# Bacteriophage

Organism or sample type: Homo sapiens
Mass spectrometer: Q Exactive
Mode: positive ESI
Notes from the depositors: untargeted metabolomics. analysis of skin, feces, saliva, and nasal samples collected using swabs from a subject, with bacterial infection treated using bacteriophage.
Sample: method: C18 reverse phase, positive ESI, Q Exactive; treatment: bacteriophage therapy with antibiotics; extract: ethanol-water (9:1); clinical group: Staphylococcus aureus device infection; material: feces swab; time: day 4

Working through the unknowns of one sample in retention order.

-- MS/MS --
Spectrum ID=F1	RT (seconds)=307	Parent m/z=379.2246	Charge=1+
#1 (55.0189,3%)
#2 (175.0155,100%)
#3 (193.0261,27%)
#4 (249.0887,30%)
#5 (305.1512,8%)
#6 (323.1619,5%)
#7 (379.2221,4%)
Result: Ranked ion formulas (unconfirmed): C18H36O6P+, score 0.67; C23H32NaO3+, score 0.09. The first would be C18H35O6P as [M+H]+. Assuming C18H36O6P+: fragments: 323.1619 C14H28O6P+, 305.1512 C14H26O5P+, 249.0887 C10H18O5P+, 193.0261 C6H10O5P+, 175.0155 C6H8O4P+. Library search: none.

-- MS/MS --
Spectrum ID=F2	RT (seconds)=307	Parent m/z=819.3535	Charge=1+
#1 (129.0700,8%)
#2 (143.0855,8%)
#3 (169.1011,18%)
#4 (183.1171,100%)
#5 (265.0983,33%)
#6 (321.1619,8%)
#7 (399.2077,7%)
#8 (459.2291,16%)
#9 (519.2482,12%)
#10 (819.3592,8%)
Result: Low-mass fragments fit 169.1011 C13H13+, 143.0855 C11H11+, 129.0700 C10H9+. No formula scored well. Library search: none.

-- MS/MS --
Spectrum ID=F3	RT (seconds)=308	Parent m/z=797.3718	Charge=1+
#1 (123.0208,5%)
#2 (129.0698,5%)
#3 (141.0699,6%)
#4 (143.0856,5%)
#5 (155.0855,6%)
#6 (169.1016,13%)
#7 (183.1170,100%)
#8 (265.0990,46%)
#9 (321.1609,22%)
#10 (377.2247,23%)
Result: Low-mass fragments fit 169.1016 C13H13+, 155.0855 C12H11+, 141.0699 C11H9+, 129.0698 C10H9+. No formula scored well. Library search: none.

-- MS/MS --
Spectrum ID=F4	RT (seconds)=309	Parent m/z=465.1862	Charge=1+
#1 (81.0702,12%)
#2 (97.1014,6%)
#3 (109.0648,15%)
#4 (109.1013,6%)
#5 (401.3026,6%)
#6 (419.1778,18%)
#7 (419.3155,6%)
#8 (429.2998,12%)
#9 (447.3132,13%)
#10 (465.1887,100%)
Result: Low-mass fragments fit 109.1013 C8H13+, 109.0648 C7H9O+, 97.1014 C7H13+, 81.0702 C6H9+. No formula scored well. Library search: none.

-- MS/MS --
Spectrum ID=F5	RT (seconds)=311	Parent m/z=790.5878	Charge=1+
#1 (57.0340,6%) C3H5O+
#2 (59.0497,100%) C3H7O+
#3 (99.0807,4%)
#4 (101.0960,2%)
#5 (115.0755,5%) C6H11O2+
#6 (117.0910,39%) C6H13O2+
#7 (175.1331,13%) C9H19O3+
#8 (233.1748,4%) C12H25O4+
Result: Likely CC(O)COC(C)COC(C)COC(C)COC(C)COC(C)COC(C)COC(C)COC(C)COC(C)COC(C)COC(C)COC(C)CO (C39H80O14, [M+NH4]+). (p = 0.77).
Candidates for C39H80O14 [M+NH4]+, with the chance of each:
- CC(O)COC(C)COC(C)COC(C)COC(C)COC(C)COC(C)COC(C)COC(C)COC(C)COC(C)COC(C)COC(C)CO: 77%
- something else: 23%

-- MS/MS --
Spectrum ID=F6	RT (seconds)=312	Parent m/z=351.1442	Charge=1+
#1 (69.0339,3%)
#2 (105.0335,24%) C7H5O+
#3 (113.0597,100%) C6H9O2+
#4 (123.0052,24%)
#5 (149.0598,62%) C9H9O2+
#6 (164.9945,3%)
#7 (223.0933,4%)
#8 (237.1102,3%)
#9 (333.2411,3%)
#10 (351.1490,5%)
Result: Ion C18H23O7+, likely [M+H]+ of C18H22O7; structure open. (p = 0.86).
Candidates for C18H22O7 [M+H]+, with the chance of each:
- C=C(C)C(=O)OCCOC(=O)CCOCCOC(=O)c1ccccc1 (in silico): 11%
- C=C(C)C(=O)OCCOCCOCCOC(=O)C(=O)c1ccccc1: 7%
- something else: 82%

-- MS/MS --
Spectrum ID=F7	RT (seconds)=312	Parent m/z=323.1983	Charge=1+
#1 (109.0049,3%)
#2 (136.9998,100%) C3H6O4P+
#3 (155.0104,15%) C3H8O5P+
#4 (193.0625,5%) C7H14O4P+
#5 (211.0730,23%) C7H16O5P+
#6 (267.1356,7%) C11H24O5P+
#7 (323.1985,3%) precursor
Result: Likely butyl 3-dibutoxyphosphorylpropanoate, CCCCOC(=O)CCP(=O)(OCCCC)OCCCC (C15H31O5P, [M+H]+). (p = 0.73).
Candidates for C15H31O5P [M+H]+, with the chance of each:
- butyl 3-dibutoxyphosphorylpropanoate, CCCCOC(=O)CCP(=O)(OCCCC)OCCCC: 73%
- something else: 27%

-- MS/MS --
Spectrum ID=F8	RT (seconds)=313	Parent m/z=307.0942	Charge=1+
#1 (105.0336,38%) C7H5O+
#2 (163.0755,100%) C10H11O2+
#3 (307.0943,77%) precursor
Result: [M+Na]+ of C17H16O4; best candidate, uncertain: CC(COC(=O)c1ccccc1)OC(=O)c1ccccc1. (p = 0.56).
Candidates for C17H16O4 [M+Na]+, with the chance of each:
- CC(COC(=O)c1ccccc1)OC(=O)c1ccccc1: 56%
- 3-benzoyloxypropyl benzoate, O=C(OCCCOC(=O)c1ccccc1)c1ccccc1: 18%
- something else: 26%

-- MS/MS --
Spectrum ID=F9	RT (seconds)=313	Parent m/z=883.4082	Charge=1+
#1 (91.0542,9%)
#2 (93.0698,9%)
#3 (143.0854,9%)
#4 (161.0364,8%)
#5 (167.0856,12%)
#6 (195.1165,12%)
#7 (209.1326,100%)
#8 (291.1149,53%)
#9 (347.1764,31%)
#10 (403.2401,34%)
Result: Low-mass fragments fit 143.0854 C11H11+, 93.0698 C7H9+, 91.0542 C7H7+. No formula scored well. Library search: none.

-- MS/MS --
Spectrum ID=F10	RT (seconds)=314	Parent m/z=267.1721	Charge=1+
#1 (57.0704,46%) C4H9+
#2 (67.0545,22%) C5H7+
#3 (71.0859,71%) C5H11+
#4 (81.0701,58%) C6H9+
#5 (85.1015,34%) C6H13+
#6 (95.0856,73%) C7H11+
#7 (97.0649,31%) C6H9O+
#8 (98.9842,100%) H4O4P+
#9 (137.0000,60%)
#10 (155.1430,39%) C10H19O+
Result: Best ion formula, uncertain: C12H28O4P+. (p = 0.84).
Candidates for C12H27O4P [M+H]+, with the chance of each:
- Dodecyl dihydrogen phosphate, CCCCCCCCCCCCOP(=O)(O)O: 26%
- dodecan-2-yl dihydrogen phosphate, CCCCCCCCCCC(C)OP(=O)(O)O: 11%
- dodecan-3-yl dihydrogen phosphate, CCCCCCCCCC(CC)OP(=O)(O)O: 9%
- dodecan-5-yl dihydrogen phosphate, CCCCCCCC(CCCC)OP(=O)(O)O: 8%
- 2-methylundecan-4-yl dihydrogen phosphate, CCCCCCCC(CC(C)C)OP(=O)(O)O: 6%
- something else: 40%

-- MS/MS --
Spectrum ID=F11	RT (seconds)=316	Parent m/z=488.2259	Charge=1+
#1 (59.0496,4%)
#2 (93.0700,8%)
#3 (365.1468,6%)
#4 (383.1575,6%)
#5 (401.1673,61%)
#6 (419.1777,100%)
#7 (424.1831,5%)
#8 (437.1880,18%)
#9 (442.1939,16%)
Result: Low-mass fragments fit 93.0700 C7H9+. Ranked ion formulas (unconfirmed): C19H39NO11P+, score 0.19. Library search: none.

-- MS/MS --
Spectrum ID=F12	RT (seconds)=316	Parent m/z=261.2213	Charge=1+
#1 (81.0701,19%) C6H9+
#2 (93.0700,23%) C7H9+
#3 (95.0856,17%) C7H11+
#4 (107.0857,19%) C8H11+
#5 (121.1011,24%) C9H13+
#6 (131.0856,21%) C10H11+
#7 (135.1170,19%) C10H15+
#8 (145.1013,15%) C11H13+
#9 (243.2109,59%) C18H27+
#10 (261.2216,100%) precursor
Result: Tentatively the lipid FA 18:3 (C18H30O2, [M+H-H2O]+). (p = 0.53)

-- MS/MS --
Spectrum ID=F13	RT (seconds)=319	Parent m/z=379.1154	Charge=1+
#1 (105.0335,40%) C7H5O+
#2 (163.0754,100%) C10H11O2+
#3 (379.1145,10%) precursor
Result: Best ion formula, uncertain: C20H20NaO6+. (p = 0.68)

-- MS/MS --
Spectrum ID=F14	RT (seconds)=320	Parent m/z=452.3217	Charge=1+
#1 (89.0598,84%) C4H9O2+
#2 (107.0703,20%) C4H11O3+
#3 (111.0440,18%) C6H7O2+
#4 (145.1223,69%) C8H17O2+ (piece *CCOCCOCCCC)
#5 (155.0703,87%) C8H11O3+
#6 (157.0862,17%) C8H13O3+
#7 (163.1329,100%) C8H19O3+ (piece *OCCOCCOCCCC)
#8 (217.1072,33%) C10H17O5+
#9 (255.1592,22%)
#10 (317.1955,51%)
Result: Likely Bis[2-(2-butoxyethoxy)ethyl] hexandioate, CCCCOCCOCCOC(=O)CCCCC(=O)OCCOCCOCCCC (C22H42O8, [M+NH4]+). (p = 0.71).
Candidates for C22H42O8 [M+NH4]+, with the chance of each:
- Bis[2-(2-butoxyethoxy)ethyl] hexandioate, CCCCOCCOCCOC(=O)CCCCC(=O)OCCOCCOCCCC: 71%
- bis[2-(2-butoxyethoxy)ethyl] 2-propylpropanedioate, CCCCOCCOCCOC(=O)C(CCC)C(=O)OCCOCCOCCCC: 3%
- something else: 26%

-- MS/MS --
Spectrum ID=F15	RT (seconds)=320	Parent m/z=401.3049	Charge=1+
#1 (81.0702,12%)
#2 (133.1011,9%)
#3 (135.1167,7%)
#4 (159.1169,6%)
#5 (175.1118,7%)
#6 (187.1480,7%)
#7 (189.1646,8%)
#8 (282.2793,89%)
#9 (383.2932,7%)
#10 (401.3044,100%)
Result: The ion is C26H41O3+.

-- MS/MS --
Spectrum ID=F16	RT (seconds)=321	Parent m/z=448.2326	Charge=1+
#1 (105.0335,31%) C7H5O+
#2 (149.0598,48%) C9H9O2+
#3 (163.0754,100%) C10H11O2+
#4 (402.1701,3%)
Result: Ion C24H34NO7+, likely [M+NH4]+ of C24H30O7; structure open. Class: Benzene and substituted derivatives. (p = 0.80)

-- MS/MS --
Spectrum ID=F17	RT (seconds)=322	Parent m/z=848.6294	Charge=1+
#1 (57.0341,9%) C3H5O+
#2 (59.0497,100%) C3H7O+
#3 (115.0753,6%) C6H11O2+
#4 (117.0910,38%) C6H13O2+
#5 (175.1331,12%) C9H19O3+
#6 (233.1752,4%) C12H25O4+
Result: Likely CC(O)COC(C)COC(C)COC(C)COC(C)COC(C)COC(C)COC(C)COC(C)COC(C)COC(C)COC(C)COC(C)COC(C)CO (C42H86O15, [M+NH4]+). Class: Organooxygen compounds. (p = 0.80).
Candidates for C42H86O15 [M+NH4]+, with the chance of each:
- CC(O)COC(C)COC(C)COC(C)COC(C)COC(C)COC(C)COC(C)COC(C)COC(C)COC(C)COC(C)COC(C)COC(C)CO: 80%
- something else: 20%

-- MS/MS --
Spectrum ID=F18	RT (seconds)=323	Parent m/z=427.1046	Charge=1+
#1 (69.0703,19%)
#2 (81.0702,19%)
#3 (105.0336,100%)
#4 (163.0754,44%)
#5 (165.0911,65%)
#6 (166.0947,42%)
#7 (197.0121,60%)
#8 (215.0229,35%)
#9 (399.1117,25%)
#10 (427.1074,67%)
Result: Low-mass fragments fit 81.0702 C6H9+, 69.0703 C5H9+. Ranked ion formulas (unconfirmed): C19H23O9S+, score 0.12. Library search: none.

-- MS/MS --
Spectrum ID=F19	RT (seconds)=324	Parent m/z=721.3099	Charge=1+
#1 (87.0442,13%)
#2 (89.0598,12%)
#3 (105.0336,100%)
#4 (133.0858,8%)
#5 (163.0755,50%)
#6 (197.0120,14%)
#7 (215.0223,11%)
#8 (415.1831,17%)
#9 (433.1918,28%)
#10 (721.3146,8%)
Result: Low-mass fragments fit 133.0858 C6H13O3+, 89.0598 C4H9O2+, 87.0442 C4H7O2+. Ranked ion formulas (unconfirmed): C38H49N4O6S2+, score 0.22. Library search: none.

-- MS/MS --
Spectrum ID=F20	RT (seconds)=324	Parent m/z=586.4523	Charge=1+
#1 (57.0704,38%) C4H9+
#2 (71.0859,43%) C5H11+
#3 (73.0651,8%) C4H9O+
#4 (85.1015,31%) C6H13+
#5 (87.0441,8%) C4H7O2+
#6 (89.0598,100%) C4H9O2+
#7 (97.1015,9%) C7H13+
#8 (99.1170,6%) C7H15+
#9 (133.0858,62%) C6H13O3+
#10 (177.1121,18%) C8H17O4+
Result: [M+NH4]+ of C29H60O10; a weak lead is CCCCCCCCCCCOCCOCCOCCOCCOCCOCCOCCOCCOCCO or something close to it. Class: Organooxygen compounds. (p = 0.60).
Candidates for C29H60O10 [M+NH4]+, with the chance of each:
- CCCCCCCCCCCOCCOCCOCCOCCOCCOCCOCCOCCOCCO: 60%
- something else: 40%

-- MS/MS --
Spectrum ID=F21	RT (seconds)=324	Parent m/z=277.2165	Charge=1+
#1 (79.0544,23%) C6H7+
#2 (81.0701,30%) C6H9+
#3 (93.0699,51%) C7H9+
#4 (95.0855,22%) C7H11+
#5 (107.0856,41%) C8H11+
#6 (121.1012,44%) C9H13+
#7 (135.1168,51%) C10H15+
#8 (197.0121,100%)
#9 (215.0227,40%)
#10 (277.2163,93%) precursor
Result: The ion is C18H29O2+. (p = 1.00)

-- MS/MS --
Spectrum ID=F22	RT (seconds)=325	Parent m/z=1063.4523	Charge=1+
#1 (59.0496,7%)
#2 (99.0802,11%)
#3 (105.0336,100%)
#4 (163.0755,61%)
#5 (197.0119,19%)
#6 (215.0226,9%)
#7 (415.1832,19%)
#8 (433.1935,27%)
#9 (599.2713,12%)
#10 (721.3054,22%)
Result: Low-mass fragments fit 99.0802 C6H11O+, 59.0496 C3H7O+. No formula scored well. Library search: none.

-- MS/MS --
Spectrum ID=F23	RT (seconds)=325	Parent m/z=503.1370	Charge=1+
#1 (57.0340,10%) C3H5O+
#2 (89.0600,17%) C4H9O2+
#3 (105.0335,100%) C7H5O+
#4 (163.0755,46%) C10H11O2+
#5 (179.0021,13%)
#6 (197.0122,84%)
#7 (215.0231,34%)
#8 (381.1022,37%) C14H21O12+
#9 (399.1119,20%) C12H24NaO13+
#10 (503.1388,76%) precursor
Result: Best ion formula, uncertain: C19H28NaO14+. This spectrum alone may not be enough to confirm it. (p = 0.57)

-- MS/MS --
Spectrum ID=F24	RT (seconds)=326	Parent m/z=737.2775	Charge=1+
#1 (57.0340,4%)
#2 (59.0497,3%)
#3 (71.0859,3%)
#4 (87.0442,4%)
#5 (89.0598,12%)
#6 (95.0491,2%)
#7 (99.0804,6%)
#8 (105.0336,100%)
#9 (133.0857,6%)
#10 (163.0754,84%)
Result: Low-mass fragments fit 133.0857 C6H13O3+, 99.0804 C6H11O+, 89.0598 C4H9O2+. No formula scored well. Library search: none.

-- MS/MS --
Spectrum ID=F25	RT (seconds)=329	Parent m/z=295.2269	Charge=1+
#1 (67.0546,33%) C5H7+
#2 (69.0703,30%) C5H9+
#3 (81.0701,45%) C6H9+
#4 (93.0700,28%) C7H9+
#5 (95.0856,35%) C7H11+
#6 (151.1117,41%) C10H15O+
#7 (197.0122,100%)
#8 (215.0227,49%)
#9 (277.2164,78%) C18H29O2+
#10 (295.2269,43%) precursor
Result: Ion C18H31O3+, likely [M+H]+ of C18H30O3; structure open. (p = 0.84)

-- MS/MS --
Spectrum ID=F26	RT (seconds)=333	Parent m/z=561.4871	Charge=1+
#1 (67.0546,30%) C5H7+
#2 (71.0859,19%) C5H11+
#3 (81.0701,46%) C6H9+
#4 (83.0857,22%) C6H11+
#5 (89.0598,34%)
#6 (95.0855,45%) C7H11+
#7 (109.1012,24%) C8H13+
#8 (149.0597,30%) C9H9O2+
#9 (163.0754,40%) C10H11O2+
#10 (561.4877,100%) precursor
Result: Best ion formula, uncertain: C36H65O4+. (p = 0.56)

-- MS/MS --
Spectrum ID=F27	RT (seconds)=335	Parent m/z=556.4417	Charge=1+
#1 (57.0704,41%) C4H9+
#2 (71.0859,39%) C5H11+
#3 (85.1013,31%) C6H13+
#4 (87.0442,6%) C4H7O2+
#5 (89.0598,100%) C4H9O2+
#6 (97.1013,6%) C7H13+
#7 (99.1168,8%) C7H15+
#8 (133.0859,64%) C6H13O3+
#9 (177.1122,21%) C8H17O4+
#10 (539.4158,6%) C28H59O9+
Result: Likely Octaethylene glycol monododecyl ether, CCCCCCCCCCCCOCCOCCOCCOCCOCCOCCOCCOCCO or a close isomer (C28H58O9, [M+NH4]+). Class: Organooxygen compounds. (p = 0.74).
Candidates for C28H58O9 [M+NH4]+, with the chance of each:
- Octaethylene glycol monododecyl ether, CCCCCCCCCCCCOCCOCCOCCOCCOCCOCCOCCOCCO: 74%
- something else: 26%

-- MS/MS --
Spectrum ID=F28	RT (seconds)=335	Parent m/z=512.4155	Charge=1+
#1 (57.0704,46%) C4H9+
#2 (71.0859,41%) C5H11+
#3 (85.1013,32%) C6H13+
#4 (89.0598,100%) C4H9O2+
#5 (99.1169,7%) C7H15+
#6 (111.1168,5%) C8H15+
#7 (133.0859,66%) C6H13O3+
#8 (177.1122,19%) C8H17O4+
#9 (327.2013,11%) C14H31O8+
#10 (495.3892,11%) C26H55O8+
Result: [M+NH4]+ of C26H54O8; a weak lead is Dodecylheptaglycol, CCCCCCCCCCCCOCCOCCOCCOCCOCCOCCOCCO or something close to it. Class: Organooxygen compounds. (p = 0.54).
Candidates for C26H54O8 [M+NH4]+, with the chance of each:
- Dodecylheptaglycol, CCCCCCCCCCCCOCCOCCOCCOCCOCCOCCOCCO: 54%
- something else: 46%

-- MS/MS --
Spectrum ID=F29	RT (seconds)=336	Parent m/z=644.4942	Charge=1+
#1 (57.0704,38%) C4H9+
#2 (71.0859,37%) C5H11+
#3 (73.0651,7%) C4H9O+
#4 (85.1013,29%) C6H13+
#5 (87.0442,10%) C4H7O2+
#6 (89.0598,100%) C4H9O2+
#7 (99.1169,7%) C7H15+
#8 (117.0910,8%) C6H13O2+
#9 (133.0860,65%) C6H13O3+
#10 (177.1122,19%) C8H17O4+
Result: [M+NH4]+ of C32H66O11; a weak lead is CCCCCCCCCCCCOCCOCCOCCOCCOCCOCCOCCOCCOCCOCCO or something close to it. Class: Organooxygen compounds. (p = 0.54).
Candidates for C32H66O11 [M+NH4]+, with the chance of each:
- CCCCCCCCCCCCOCCOCCOCCOCCOCCOCCOCCOCCOCCOCCO: 54%
- something else: 46%

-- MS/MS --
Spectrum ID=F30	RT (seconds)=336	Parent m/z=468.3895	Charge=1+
#1 (57.0704,46%) C4H9+
#2 (71.0859,43%) C5H11+
#3 (85.1013,31%) C6H13+
#4 (89.0598,100%)
#5 (99.1169,9%) C7H15+
#6 (111.1170,6%) C8H15+
#7 (133.0859,61%)
#8 (177.1122,18%)
#9 (283.1753,18%) C12H27O7+
#10 (451.3632,20%) C24H51O7+
Result: [M+NH4]+ of C24H50O7; a weak lead is Hexaethylene glycol monododecyl ether, CCCCCCCCCCCCOCCOCCOCCOCCOCCOCCO or something close to it. Class: Organooxygen compounds. (p = 0.57).
Candidates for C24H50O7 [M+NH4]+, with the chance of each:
- Hexaethylene glycol monododecyl ether, CCCCCCCCCCCCOCCOCCOCCOCCOCCOCCO: 57%
- something else: 43%

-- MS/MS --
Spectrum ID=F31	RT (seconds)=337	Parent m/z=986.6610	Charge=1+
#1 (57.0705,14%) C4H9+
#2 (71.0859,29%) C5H11+
#3 (85.1013,19%) C6H13+
#4 (87.0442,37%) C4H7O2+
#5 (89.0598,100%) C4H9O2+
#6 (121.0649,11%) C8H9O+
#7 (131.0704,11%) C6H11O3+
#8 (133.0860,60%) C6H13O3+
#9 (247.2056,19%) C17H27O+
#10 (291.2318,16%) C19H31O2+
Result: [M+NH4]+ of C49H92O18; a weak lead is CCCCCCCCCc1ccc(OCCOCCOCCOCCOCCOCCOCCOCCOCCOCCOCCOCCOCCOCCOCCOCCOCCO)cc1 or something close to it. (p = 0.52).
Candidates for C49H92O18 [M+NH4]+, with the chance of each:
- CCCCCCCCCc1ccc(OCCOCCOCCOCCOCCOCCOCCOCCOCCOCCOCCOCCOCCOCCOCCOCCOCCO)cc1: 37%
- CCCCCCC(C)(C)c1ccc(OCCOCCOCCOCCOCCOCCOCCOCCOCCOCCOCCOCCOCCOCCOCCOCCOCCO)cc1: 8%
- CCCCCC(C)(CC)c1ccc(OCCOCCOCCOCCOCCOCCOCCOCCOCCOCCOCCOCCOCCOCCOCCOCCOCCO)cc1: 7%
- something else: 48%

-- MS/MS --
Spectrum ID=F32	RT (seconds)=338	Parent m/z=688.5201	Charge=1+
#1 (57.0704,39%) C4H9+
#2 (71.0859,36%) C5H11+
#3 (73.0651,9%) C4H9O+
#4 (85.1013,27%) C6H13+
#5 (87.0442,11%) C4H7O2+
#6 (89.0598,100%) C4H9O2+
#7 (99.1168,7%) C7H15+
#8 (117.0910,8%) C6H13O2+
#9 (133.0859,60%) C6H13O3+
#10 (177.1122,21%) C8H17O4+
Result: [M+NH4]+ of C34H70O12; a weak lead is CCCCCCCCCCCCOCCOCCOCCOCCOCCOCCOCCOCCOCCOCCOCCO or something close to it. (p = 0.57).
Candidates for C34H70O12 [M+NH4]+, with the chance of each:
- CCCCCCCCCCCCOCCOCCOCCOCCOCCOCCOCCOCCOCCOCCOCCO: 57%
- something else: 43%

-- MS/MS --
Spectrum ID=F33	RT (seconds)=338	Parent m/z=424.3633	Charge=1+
#1 (57.0704,46%) C4H9+
#2 (71.0859,44%) C5H11+
#3 (85.1013,34%) C6H13+
#4 (89.0598,100%)
#5 (99.1168,8%) C7H15+
#6 (113.1324,5%) C8H17+
#7 (133.0859,67%)
#8 (177.1121,14%)
#9 (239.1489,35%) C10H23O6+
#10 (407.3366,32%) C22H47O6+
Result: [M+NH4]+ of C22H46O6; a weak lead is Laureth-5, CCCCCCCCCCCCOCCOCCOCCOCCOCCO or something close to it. Class: Organooxygen compounds. (p = 0.69).
Candidates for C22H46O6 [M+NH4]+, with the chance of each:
- Laureth-5, CCCCCCCCCCCCOCCOCCOCCOCCOCCO: 69%
- CCCCCC(C)CCCCCOCCOCCOCCOCCOCCO: 7%
- CCCCCCCCC(C)CCOCCOCCOCCOCCOCCO: 6%
- CCCCCCC(C)CCCCOCCOCCOCCOCCOCCO: 3%
- something else: 15%

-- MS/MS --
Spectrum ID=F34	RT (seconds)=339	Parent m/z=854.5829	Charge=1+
#1 (57.0704,14%) C4H9+
#2 (71.0859,31%) C5H11+
#3 (85.1013,18%) C6H13+
#4 (87.0442,29%) C4H7O2+
#5 (89.0598,100%) C4H9O2+
#6 (121.0648,12%) C8H9O+
#7 (133.0860,59%) C6H13O3+
#8 (177.1125,13%) C8H17O4+
#9 (247.2056,15%) C17H27O+
#10 (291.2321,19%) C19H31O2+
Result: [M+NH4]+ of C43H80O15; a weak lead is CCCCCCCCCc1ccc(OCCOCCOCCOCCOCCOCCOCCOCCOCCOCCOCCOCCOCCOCCO)cc1 or something close to it. (p = 0.52).
Candidates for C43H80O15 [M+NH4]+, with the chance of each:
- CCCCCCCCCc1ccc(OCCOCCOCCOCCOCCOCCOCCOCCOCCOCCOCCOCCOCCOCCO)cc1: 33%
- CCC(C)CCC(CC)c1ccc(OCCOCCOCCOCCOCCOCCOCCOCCOCCOCCOCCOCCOCCOCCO)cc1: 6%
- CCCCCCC(C)(C)c1ccc(OCCOCCOCCOCCOCCOCCOCCOCCOCCOCCOCCOCCOCCOCCO)cc1: 4%
- something else: 57%
